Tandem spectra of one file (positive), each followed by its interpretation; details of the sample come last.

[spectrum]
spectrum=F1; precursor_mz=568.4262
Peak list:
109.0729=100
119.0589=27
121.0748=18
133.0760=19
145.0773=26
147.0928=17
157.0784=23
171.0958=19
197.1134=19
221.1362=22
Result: By mass alone: 133.0760 C8H9N2+. Eluted at 422 s.

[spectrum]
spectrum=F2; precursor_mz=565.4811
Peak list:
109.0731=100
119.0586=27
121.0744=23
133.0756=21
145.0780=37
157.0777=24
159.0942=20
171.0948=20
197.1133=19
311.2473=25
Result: By mass alone: 133.0756 C8H9N2+. Eluted at 421 s.

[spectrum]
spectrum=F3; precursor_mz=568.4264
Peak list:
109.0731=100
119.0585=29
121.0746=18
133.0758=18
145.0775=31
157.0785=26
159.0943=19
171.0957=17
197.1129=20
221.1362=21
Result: By mass alone: 133.0758 C8H9N2+. Eluted at 423 s.

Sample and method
Organism or sample type: Moorena bouillonii
Instrument: impact HD
Sample: shrimp association: shrimp; latitude and longitude as deposited: 10.55 S, 151.04 E; setting: Papua New Guinea; material: cyanobacterial biomass; extract: dichloromethane-methanol (2:1)
Data set: Moorena bouillonii extracts
Accession: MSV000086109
